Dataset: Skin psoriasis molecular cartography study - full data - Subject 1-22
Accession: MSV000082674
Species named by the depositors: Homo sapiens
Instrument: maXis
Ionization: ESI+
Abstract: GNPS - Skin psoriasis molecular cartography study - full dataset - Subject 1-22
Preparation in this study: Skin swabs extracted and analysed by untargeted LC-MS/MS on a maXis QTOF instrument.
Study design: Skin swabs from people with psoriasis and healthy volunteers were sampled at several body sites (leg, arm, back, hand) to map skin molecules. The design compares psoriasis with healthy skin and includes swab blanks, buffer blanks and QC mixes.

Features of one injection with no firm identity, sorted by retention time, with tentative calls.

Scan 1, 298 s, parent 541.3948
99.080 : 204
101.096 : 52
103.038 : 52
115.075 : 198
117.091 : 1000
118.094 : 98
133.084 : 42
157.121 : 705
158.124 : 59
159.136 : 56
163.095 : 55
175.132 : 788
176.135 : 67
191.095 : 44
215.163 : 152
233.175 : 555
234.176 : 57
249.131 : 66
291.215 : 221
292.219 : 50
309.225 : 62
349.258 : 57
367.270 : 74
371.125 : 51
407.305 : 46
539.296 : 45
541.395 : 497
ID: [M+H]+ of C27H56O10, probably PPG (9), CC(O)COC(C)COC(C)COC(C)COC(C)COC(C)COC(C)COC(C)COC(C)CO. Likely class: Organooxygen compounds. Estimated probability 0.78.
Structure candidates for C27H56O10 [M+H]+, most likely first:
PPG (9), CC(O)COC(C)COC(C)COC(C)COC(C)COC(C)COC(C)COC(C)COC(C)CO: 78%
not listed: 22%
Assigned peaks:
99.080: C6H11O+
101.096: C6H13O+
103.038: C4H7O3+
115.075: C6H11O2+
117.091: C6H13O2+
157.121: C9H17O2+
175.132: C9H19O3+
215.163: C12H23O3+
233.175: C12H25O4+
291.215: C15H31O5+
309.225: C15H33O6+
349.258: C18H37O6+ (loss of C9H20O4)
367.270: C18H39O7+ (loss of C9H18O3)
541.395: C27H57O10+ (precursor)

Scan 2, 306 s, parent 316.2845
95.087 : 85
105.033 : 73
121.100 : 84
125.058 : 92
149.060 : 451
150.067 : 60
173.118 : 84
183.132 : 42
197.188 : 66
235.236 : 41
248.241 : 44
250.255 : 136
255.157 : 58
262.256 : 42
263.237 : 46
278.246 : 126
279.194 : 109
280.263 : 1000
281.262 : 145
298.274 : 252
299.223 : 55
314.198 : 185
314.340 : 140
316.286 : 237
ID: Ion formula C18H38NO3+; adduct and structure open.

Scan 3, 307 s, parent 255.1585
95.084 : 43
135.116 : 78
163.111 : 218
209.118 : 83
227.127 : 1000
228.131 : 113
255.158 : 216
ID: C14H23O4+; most likely C14H22O4 as [M+H]+. No structure assigned. A better scan would help confirm this. Estimated probability 0.93.
Assigned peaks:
135.116: C10H15+ (loss of C4H8O4)
163.111: C11H15O+ (loss of C3H8O3)
209.118: C12H17O3+ (loss of C2H6O)
227.127: C12H19O4+ (loss of C2H4)
255.158: C14H23O4+ (precursor)

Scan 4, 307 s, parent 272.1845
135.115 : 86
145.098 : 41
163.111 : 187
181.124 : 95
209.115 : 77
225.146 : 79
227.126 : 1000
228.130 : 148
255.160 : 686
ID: Best ion formula, uncertain: C14H26NO4+. Another ion of the same compound would help confirm this. Estimated probability 0.81.
Assigned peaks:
163.111: C11H15O+ (loss of C3H11NO3)
227.126: C12H19O4+ (loss of C2H7N)
255.160: C14H23O4+ (loss of NH3)

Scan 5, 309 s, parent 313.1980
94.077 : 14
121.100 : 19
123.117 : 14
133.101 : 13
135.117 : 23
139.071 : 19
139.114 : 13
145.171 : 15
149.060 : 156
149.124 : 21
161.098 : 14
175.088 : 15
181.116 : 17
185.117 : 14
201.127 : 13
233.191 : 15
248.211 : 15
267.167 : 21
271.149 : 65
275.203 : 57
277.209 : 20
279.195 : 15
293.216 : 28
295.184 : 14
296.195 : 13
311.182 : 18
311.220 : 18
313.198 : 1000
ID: Best ion formula, uncertain: C15H30NaO5+. Another ion of the same compound would help confirm this.

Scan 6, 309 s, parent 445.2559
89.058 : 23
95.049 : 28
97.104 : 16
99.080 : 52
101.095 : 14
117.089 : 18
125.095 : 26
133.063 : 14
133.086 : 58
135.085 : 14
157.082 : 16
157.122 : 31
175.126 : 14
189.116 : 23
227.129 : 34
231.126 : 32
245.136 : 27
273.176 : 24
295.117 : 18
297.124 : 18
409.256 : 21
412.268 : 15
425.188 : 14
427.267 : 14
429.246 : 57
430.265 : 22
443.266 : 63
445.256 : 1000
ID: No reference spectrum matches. No formula scored well. Fragments with one fitting formula: 89.058 C4H9O2+. Commonly read as 89.058 (polyethylene glycol unit), though other structures fit.

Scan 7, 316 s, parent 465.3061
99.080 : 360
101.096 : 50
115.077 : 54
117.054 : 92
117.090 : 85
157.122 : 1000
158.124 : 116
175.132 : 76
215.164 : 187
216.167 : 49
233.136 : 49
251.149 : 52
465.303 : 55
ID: C23H45O9+; most likely C23H44O9 as [M+H]+. No structure assigned. Estimated probability 0.76.
Assigned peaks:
99.080: C6H11O+
101.096: C6H13O+
117.054: C5H9O3+
117.090: C6H13O2+
157.122: C9H17O2+
175.132: C9H19O3+
215.164: C12H23O3+
233.136: C11H21O5+
251.149: C11H23O6+
465.303: C23H45O9+ (precursor)

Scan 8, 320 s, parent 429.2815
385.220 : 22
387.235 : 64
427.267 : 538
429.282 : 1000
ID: Best ion formula, uncertain: C21H42NaO7+. Another ion of the same compound would help confirm this.
